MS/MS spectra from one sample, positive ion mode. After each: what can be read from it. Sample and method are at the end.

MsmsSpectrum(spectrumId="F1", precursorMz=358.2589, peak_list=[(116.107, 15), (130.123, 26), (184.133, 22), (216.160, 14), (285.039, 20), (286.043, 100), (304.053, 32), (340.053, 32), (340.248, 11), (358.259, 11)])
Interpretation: The ion is C19H36NO5+. This scan alone may not settle the call. Some main peaks are unassigned, so the spectrum may be mixed. It comes off at 255 s.

MsmsSpectrum(spectrumId="F2", precursorMz=351.2145, z="1+", peak_list=[(67.055, 10, "C5H7+"), (81.070, 11, "C6H9+"), (85.065, 5, "C5H9O+"), (93.070, 8, "C7H9+"), (95.086, 10, "C7H11+"), (107.086, 8, "C8H11+"), (109.101, 9, "C8H13+"), (121.101, 6), (133.101, 6), (351.214, 100, "C18H32NaO5+ (precursor)")])
Interpretation: Tentative composition C18H32NaO5+. Confidence 0.72. It comes off at 256 s.

MsmsSpectrum(spectrumId="F3", precursorMz=367.2841, peak_list=[(67.055, 56, "C5H7+"), (71.086, 47, "C5H11+"), (81.070, 65, "C6H9+"), (93.070, 46, "C7H9+"), (95.086, 73, "C7H11+"), (99.044, 73, "C5H7O2+"), (107.085, 60, "C8H11+"), (109.101, 51, "C8H13+"), (133.101, 66), (275.200, 100)])
Interpretation: The ion is C22H39O4+. Confidence 0.99. It comes off at 269 s.

MsmsSpectrum(spectrumId="F4", precursorMz=351.2524, peak_list=[(67.055, 60, "C5H7+"), (81.070, 76, "C6H9+"), (93.070, 71, "C7H9+"), (95.085, 74, "C7H11+"), (121.101, 69), (133.101, 59), (135.117, 68), (147.117, 68), (259.206, 100, "C18H27O+"), (351.253, 74, "C21H35O4+ (precursor)")])
Interpretation: Tentatively the lipid MG 18:4 (C21H34O4, [M+H]+). Confidence 0.68. It comes off at 271 s.

MsmsSpectrum(spectrumId="F5", precursorMz=349.1990, peak_list=[(67.055, 13, "C5H7+"), (79.054, 13, "C6H7+"), (81.070, 17, "C6H9+"), (93.070, 15, "C7H9+"), (95.085, 16, "C7H11+"), (107.086, 13, "C8H11+"), (119.085, 14, "C9H11+"), (133.101, 14), (145.101, 13), (349.199, 100, "C18H30NaO5+ (precursor)")])
Interpretation: Tentative composition C18H30NaO5+. This ion alone may not settle the call. Confidence 0.81. It comes off at 274 s.

MsmsSpectrum(spectrumId="F6", precursorMz=455.2250, z="1+", peak_list=[(71.086, 3, "C5H11+"), (83.086, 2, "C6H11+"), (97.101, 4, "C7H13+"), (125.096, 7, "C8H13O+"), (171.102, 2, "C9H15O3+"), (189.112, 7, "C9H17O4+"), (211.094, 27, "C9H16NaO4+"), (245.138, 6, "C12H21O5+"), (267.120, 20, "C12H20NaO5+"), (455.225, 100, "C21H36NaO9+ (precursor)")])
Interpretation: Tentative composition C21H36NaO9+. It comes off at 274 s.

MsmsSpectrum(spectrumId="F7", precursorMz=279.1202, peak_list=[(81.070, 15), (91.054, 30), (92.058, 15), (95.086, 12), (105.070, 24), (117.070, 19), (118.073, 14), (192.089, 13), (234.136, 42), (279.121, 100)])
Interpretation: Small ions: 117.070 C9H9+, 105.070 C8H9+, 95.086 C7H11+, 91.054 C7H7+, 81.070 C6H9+. Possible markers: 91.054 (benzyl or tropylium). It comes off at 276 s.

MsmsSpectrum(spectrumId="F8", precursorMz=497.0685, z="1+", peak_list=[(67.055, 4, "C5H7+"), (81.070, 5, "C6H9+"), (95.086, 5, "C7H11+"), (141.016, 27, "C4H6NaO4+"), (285.039, 5, "C15H9O6+"), (307.022, 4), (335.052, 49, "C17H12NaO6+"), (361.032, 100, "C18H10NaO7+"), (363.047, 4, "C18H12NaO7+"), (379.042, 90, "C18H12NaO8+")])
Interpretation: Likely Succinprotocetraric acid, Cc1cc(O)c(C=O)c2c1C(=O)Oc1c(COC(=O)CCC(=O)O)c(O)c(C(=O)O)c(C)c1O2 or a close isomer (C22H18O12, [M+Na]+). Class: Depsides and depsidones. Confidence 0.84. It comes off at 278 s.
Possible structures for C22H18O12 [M+Na]+ (probability): Cc1cc(O)c(C=O)c2c1C(=O)Oc1c(COCOC=CC(=O)O)c(O)c(C(=O)O)c(C)c1O2, p=0.27; Succinprotocetraric acid, Cc1cc(O)c(C=O)c2c1C(=O)Oc1c(COC(=O)CCC(=O)O)c(O)c(C(=O)O)c(C)c1O2, p=0.22; not listed, p=0.51

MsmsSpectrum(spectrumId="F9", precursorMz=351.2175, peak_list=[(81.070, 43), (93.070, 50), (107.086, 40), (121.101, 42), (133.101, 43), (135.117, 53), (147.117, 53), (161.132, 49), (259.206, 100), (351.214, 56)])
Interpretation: Small ions: 161.132 C12H17+, 107.086 C8H11+, 93.070 C7H9+, 81.070 C6H9+. Tentative formulas, best first: C20H31O5+, score 0.45. It comes off at 279 s.

MsmsSpectrum(spectrumId="F10", precursorMz=507.3524, z="1+", peak_list=[(57.070, 53, "C4H9+"), (67.055, 42, "C5H7+"), (81.070, 65, "C6H9+"), (95.085, 61, "C7H11+"), (107.085, 36, "C8H11+"), (109.101, 42, "C8H13+"), (121.101, 66), (135.117, 67), (347.294, 100, "C23H39O2+"), (393.300, 39, "C24H41O4+")])
Interpretation: Tentative composition C26H51O9+. This ion alone may not settle the call. Confidence 0.80. It comes off at 282 s.

MsmsSpectrum(spectrumId="F11", precursorMz=337.2349, peak_list=[(67.055, 12, "C5H7+"), (69.070, 10, "C5H9+"), (81.070, 18, "C6H9+"), (93.070, 13, "C7H9+"), (95.086, 14, "C7H11+"), (107.086, 10, "C8H11+"), (109.101, 10, "C8H13+"), (183.042, 13), (265.180, 14), (337.235, 100, "C18H34NaO4+ (precursor)")])
Interpretation: Tentative composition C18H34NaO4+. The call may need more than this one scan. Confidence 0.66. It comes off at 285 s.

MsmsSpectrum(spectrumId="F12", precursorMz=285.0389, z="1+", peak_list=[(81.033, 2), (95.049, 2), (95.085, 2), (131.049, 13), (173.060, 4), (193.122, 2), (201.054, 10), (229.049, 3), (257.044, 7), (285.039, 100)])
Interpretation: Tentative composition C15H9O6+. This scan alone may not settle the call. It comes off at 288 s.

MsmsSpectrum(spectrumId="F13", precursorMz=528.3525, z="1+", peak_list=[(58.066, 9, "C3H8N+"), (59.073, 3), (60.081, 4, "C3H10N+"), (144.102, 8, "C7H14NO2+"), (162.112, 4, "C7H16NO3+"), (236.149, 100, "C10H22NO5+"), (284.221, 4), (423.273, 7, "C24H39O6+"), (510.342, 14, "C28H48NO7+"), (528.353, 19, "C28H50NO8+ (precursor)")])
Interpretation: Tentatively the lipid LDGTS 18:3;O2 (C28H49NO8, [M+H]+). Confidence 0.74. It comes off at 290 s.

MsmsSpectrum(spectrumId="F14", precursorMz=362.2454, z="1+", peak_list=[(71.086, 11, "C5H11+"), (93.070, 6, "C7H9+"), (99.080, 11, "C6H11O+"), (107.085, 5, "C8H11+"), (174.104, 12, "C12H14O+•"), (276.232, 11, "C18H30NO+"), (308.258, 20), (312.209, 15), (344.235, 58, "C23H31NNa+"), (362.245, 100, "C23H33NNaO+ (precursor)")])
Interpretation: Tentative composition C23H33NNaO+. This ion alone may not settle the call. Confidence 0.70. It comes off at 291 s.

MsmsSpectrum(spectrumId="F15", precursorMz=467.2636, z="1+", peak_list=[(61.029, 84, "C2H5O2+"), (67.055, 63, "C5H7+"), (79.054, 81, "C6H7+"), (81.070, 59, "C6H9+"), (85.028, 100, "C4H5O2+"), (91.039, 77, "C3H7O3+"), (93.070, 90, "C7H9+"), (95.086, 58, "C7H11+"), (97.028, 81, "C5H5O2+"), (119.085, 59, "C9H11+")])
Interpretation: Probably MGMG 16:4, C25H40O9, as [M+H-H2O]+. Confidence 0.77. It comes off at 294 s.

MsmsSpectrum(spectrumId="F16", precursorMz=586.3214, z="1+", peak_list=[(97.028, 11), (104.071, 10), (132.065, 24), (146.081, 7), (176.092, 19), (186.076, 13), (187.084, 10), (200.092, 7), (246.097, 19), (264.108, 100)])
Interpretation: Tentative formulas, best first: C29H48NO11+, score 0.71. Assuming C29H48NO11+: assigned ions: 264.108 C10H18NO7+, 246.097 C10H16NO6+, 200.092 C9H14NO4+, 186.076 C8H12NO4+, 176.092 C7H14NO4+, 97.028 C5H5O2+. It comes off at 297 s.

MsmsSpectrum(spectrumId="F17", precursorMz=477.3417, z="1+", peak_list=[(57.070, 48, "C4H9+"), (81.070, 63, "C6H9+"), (95.086, 50, "C7H11+"), (109.101, 38, "C8H13+"), (121.101, 35), (133.101, 58), (147.117, 37), (229.143, 39, "C12H21O4+"), (345.279, 100, "C23H37O2+"), (363.289, 91, "C23H39O3+")])
Interpretation: Likely formula C25H48O8 ([M+H]+, ion C25H49O8+). Confidence 0.77. It comes off at 298 s.
Possible structures for C25H48O8 [M+H]+ (probability): Tetrasclerol A, CCCCCCCCC(O)C(O)CCC(O)C(O)CCCC(CCCCC(=O)O)OC(C)=O, p=0.38; CCCCCCCC(O)C(O)CCC(O)C(O)CCCCC(CCCCC(=O)O)OC(C)=O (in silico), p=0.03; not listed, p=0.59

MsmsSpectrum(spectrumId="F18", precursorMz=261.1461, z="1+", peak_list=[(67.055, 13, "C5H7+"), (81.070, 16, "C6H9+"), (93.070, 19, "C7H9+"), (95.086, 15, "C7H11+"), (107.086, 16, "C8H11+"), (121.101, 20), (135.117, 14), (145.101, 12), (243.212, 14), (261.146, 100, "C14H22NaO3+ (precursor)")])
Interpretation: Tentative composition C14H22NaO3+. Confidence 0.54. It comes off at 301 s.

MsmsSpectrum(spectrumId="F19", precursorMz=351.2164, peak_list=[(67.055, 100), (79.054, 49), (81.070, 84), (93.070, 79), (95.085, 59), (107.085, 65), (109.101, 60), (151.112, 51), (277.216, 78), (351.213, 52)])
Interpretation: Precursor loses C2H2O3 to 277.216. Tentative formulas, best first: C20H31O5+, score 0.89. Assuming C20H31O5+: peaks explained: 277.216 C18H29O2+, 151.112 C10H15O+, 109.101 C8H13+, 107.085 C8H11+, 95.085 C7H11+, 93.070 C7H9+, 81.070 C6H9+, 79.054 C6H7+, 67.055 C5H7+. It comes off at 302 s.

MsmsSpectrum(spectrumId="F20", precursorMz=325.2372, z="1+", peak_list=[(67.055, 62, "C5H7+"), (81.070, 85, "C6H9+"), (93.070, 68, "C7H9+"), (95.086, 78, "C7H11+"), (107.085, 52, "C8H11+"), (109.101, 58, "C8H13+"), (121.101, 86), (135.117, 99), (215.179, 84, "C16H23+"), (233.190, 100, "C16H25O+")])
Interpretation: Probably MG 16:3, C19H32O4, as [M+H]+. Confidence 0.87. It comes off at 302 s.

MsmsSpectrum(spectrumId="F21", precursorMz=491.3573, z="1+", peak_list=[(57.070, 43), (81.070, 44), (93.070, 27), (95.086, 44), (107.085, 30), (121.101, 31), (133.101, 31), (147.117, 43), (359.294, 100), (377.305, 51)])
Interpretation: Tentative formulas, best first: C26H51O8+, score 0.84. If right, neutral C26H50O8, [M+H]+. Assuming C26H51O8+: main product ions: 377.305 C24H41O3+, 359.294 C24H39O2+, 107.085 C8H11+, 95.086 C7H11+, 93.070 C7H9+, 81.070 C6H9+, 57.070 C4H9+. It comes off at 307 s.

MsmsSpectrum(spectrumId="F22", precursorMz=362.2898, z="1+", peak_list=[(67.055, 23, "C5H7+"), (81.070, 21, "C6H9+"), (83.086, 20, "C6H11+"), (97.101, 21, "C7H13+"), (109.101, 60, "C8H13+"), (155.107, 50, "C9H15O2+"), (173.117, 100, "C9H17O3+"), (187.133, 61, "C10H19O3+"), (203.128, 24, "C10H19O4+"), (277.216, 28, "C18H29O2+")])
Interpretation: Likely formula C19H36O5 ([M+NH4]+, ion C19H40NO5+). Class: Fatty Acyls. Confidence 0.95. It comes off at 307 s.

MsmsSpectrum(spectrumId="F23", precursorMz=465.2470, z="1+", peak_list=[(67.055, 60, "C5H7+"), (79.054, 87, "C6H7+"), (85.028, 93, "C4H5O2+"), (91.054, 69, "C7H7+"), (93.070, 100, "C7H9+"), (95.086, 61, "C7H11+"), (97.028, 72, "C5H5O2+"), (119.085, 69, "C9H11+"), (121.101, 60), (133.101, 66)])
Interpretation: Likely formula C25H36O8 ([M+H]+, ion C25H37O8+). Confidence 0.75. It comes off at 308 s.

MsmsSpectrum(spectrumId="F24", precursorMz=270.2790, peak_list=[(57.070, 6, "C4H9+"), (60.081, 8, "C3H10N+"), (71.086, 12, "C5H11+"), (81.070, 11, "C6H9+"), (85.101, 8, "C6H13+"), (95.085, 13, "C7H11+"), (155.028, 6), (155.143, 7, "C10H19O+"), (211.206, 100, "C14H27O+"), (270.279, 64, "C17H36NO+ (precursor)")])
Interpretation: Tentatively trimethyl(5-oxotetradecyl)azanium, CCCCCCCCCC(=O)CCCC[N+](C)(C)C (C17H36NO, [M]+). Confidence 0.55. It comes off at 309 s.
Possible structures for C17H36NO [M]+ (probability): trimethyl(5-oxotetradecyl)azanium, CCCCCCCCCC(=O)CCCC[N+](C)(C)C, p=0.55; not listed, p=0.45

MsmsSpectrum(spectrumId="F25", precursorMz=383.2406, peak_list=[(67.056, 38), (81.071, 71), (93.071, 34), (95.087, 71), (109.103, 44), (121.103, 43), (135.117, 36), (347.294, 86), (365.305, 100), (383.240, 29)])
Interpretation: No confident match or formula. It comes off at 312 s.

MsmsSpectrum(spectrumId="F26", precursorMz=281.1745, z="1+", peak_list=[(81.070, 9, "C6H9+"), (107.086, 12, "C8H11+"), (111.044, 10, "C6H7O2+"), (119.086, 6, "C9H11+"), (137.060, 100, "C8H9O2+"), (185.132, 9, "C14H17+"), (203.143, 9, "C14H19O+"), (213.128, 6, "C15H17O+"), (249.148, 30, "C15H21O3+"), (267.159, 26, "C15H23O4+")])
Interpretation: Likely formula C16H24O4 ([M+H]+, ion C16H25O4+). Confidence 0.86. It comes off at 313 s.

MsmsSpectrum(spectrumId="F27", precursorMz=528.3523, z="1+", peak_list=[(58.066, 9, "C3H8N+"), (59.073, 2), (60.081, 4), (144.102, 8, "C7H14NO2+"), (162.112, 3), (236.149, 100, "C10H22NO5+"), (390.247, 2), (492.332, 2), (510.342, 13, "C28H48NO7+"), (528.353, 17, "C28H50NO8+ (precursor)")])
Interpretation: Tentatively the lipid LDGTS 18:3;O2 (C28H49NO8, [M+H]+). Confidence 0.74. It comes off at 314 s.

MsmsSpectrum(spectrumId="F28", precursorMz=649.2823, z="1+", peak_list=[(67.054, 7, "C5H7+"), (121.101, 7), (123.042, 7, "C5H8NaO2+"), (169.047, 10, "C6H10NaO4+"), (245.064, 13, "C8H14NaO7+"), (345.080, 12, "C12H18NaO10+"), (373.199, 9, "C20H30NaO5+"), (507.255, 15, "C25H40NaO9+"), (549.266, 80, "C27H42NaO10+"), (649.283, 100, "C31H46NaO13+ (precursor)")])
Interpretation: Likely formula C31H46O13 ([M+Na]+, ion C31H46NaO13+). Confidence 0.78. It comes off at 314 s.

MsmsSpectrum(spectrumId="F29", precursorMz=467.2635, z="1+", peak_list=[(61.029, 60, "C2H5O2+"), (79.054, 55, "C6H7+"), (85.028, 76, "C4H5O2+"), (91.039, 59, "C3H7O3+"), (93.070, 64, "C7H9+"), (97.028, 58, "C5H5O2+"), (121.101, 43), (236.149, 100), (237.152, 54), (305.211, 43, "C19H29O3+")])
Interpretation: Tentative composition C25H39O8+. Confidence 0.53. It comes off at 317 s.

MsmsSpectrum(spectrumId="F30", precursorMz=821.4158, z="1+", peak_list=[(61.029, 50, "C2H5O2+"), (81.034, 18, "C5H5O+"), (81.070, 27, "C6H9+"), (85.029, 100, "C4H5O2+"), (91.039, 70, "C3H7O3+"), (95.086, 25, "C7H11+"), (97.028, 64, "C5H5O2+"), (127.039, 48, "C6H7O3+"), (145.050, 34, "C6H9O4+"), (335.258, 49, "C21H35O3+")])
Interpretation: Tentative composition C39H65O18+. Confidence 0.56. It comes off at 317 s.

MsmsSpectrum(spectrumId="F31", precursorMz=339.0500, peak_list=[(95.086, 2), (279.102, 3), (285.039, 100, "C15H9O6+"), (303.050, 25), (339.050, 18, "C18H11O7+ (precursor)")])
Interpretation: Tentative composition C18H11O7+. Confidence 0.89. It comes off at 319 s.

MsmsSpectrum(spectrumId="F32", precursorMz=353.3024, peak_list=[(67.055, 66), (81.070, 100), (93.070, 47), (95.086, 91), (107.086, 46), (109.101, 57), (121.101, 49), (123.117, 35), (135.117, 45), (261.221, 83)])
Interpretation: Small ions: 123.117 C9H15+, 109.101 C8H13+, 107.086 C8H11+, 95.086 C7H11+, 93.070 C7H9+, 81.070 C6H9+, 67.055 C5H7+. It comes off at 320 s.

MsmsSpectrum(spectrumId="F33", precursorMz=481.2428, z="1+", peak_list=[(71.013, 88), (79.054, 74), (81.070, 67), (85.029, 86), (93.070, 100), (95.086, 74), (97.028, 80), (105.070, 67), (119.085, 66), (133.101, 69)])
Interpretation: Tentative formulas, best first: C25H37O9+, score 0.85. Assuming C25H37O9+: fragment formulas: 119.085 C9H11+, 105.070 C8H9+, 97.028 C5H5O2+, 95.086 C7H11+, 93.070 C7H9+, 85.029 C4H5O2+, 81.070 C6H9+, 79.054 C6H7+, 71.013 C3H3O2+. It comes off at 321 s.

MsmsSpectrum(spectrumId="F34", precursorMz=330.2636, z="1+", peak_list=[(67.055, 12, "C5H7+"), (81.070, 14, "C6H9+"), (83.086, 17, "C6H11+"), (97.101, 56, "C7H13+"), (107.086, 19, "C8H11+"), (121.101, 12), (125.096, 75, "C8H13O+"), (171.102, 16, "C9H15O3+"), (189.112, 100, "C9H17O4+"), (277.216, 46, "C18H29O2+")])
Interpretation: Likely formula C18H32O4 ([M+NH4]+, ion C18H36NO4+). Confidence 0.72. It comes off at 324 s.
Possible structures for C18H32O4 [M+NH4]+ (probability): 9-[(Z)-non-2-enoxy]-9-oxononanoic acid, CCCCCCC=CCOC(=O)CCCCCCCC(=O)O, p=0.49; not listed, p=0.51

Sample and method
Source given for the study: environmental samples
Acquired on: Q Exactive
Preparation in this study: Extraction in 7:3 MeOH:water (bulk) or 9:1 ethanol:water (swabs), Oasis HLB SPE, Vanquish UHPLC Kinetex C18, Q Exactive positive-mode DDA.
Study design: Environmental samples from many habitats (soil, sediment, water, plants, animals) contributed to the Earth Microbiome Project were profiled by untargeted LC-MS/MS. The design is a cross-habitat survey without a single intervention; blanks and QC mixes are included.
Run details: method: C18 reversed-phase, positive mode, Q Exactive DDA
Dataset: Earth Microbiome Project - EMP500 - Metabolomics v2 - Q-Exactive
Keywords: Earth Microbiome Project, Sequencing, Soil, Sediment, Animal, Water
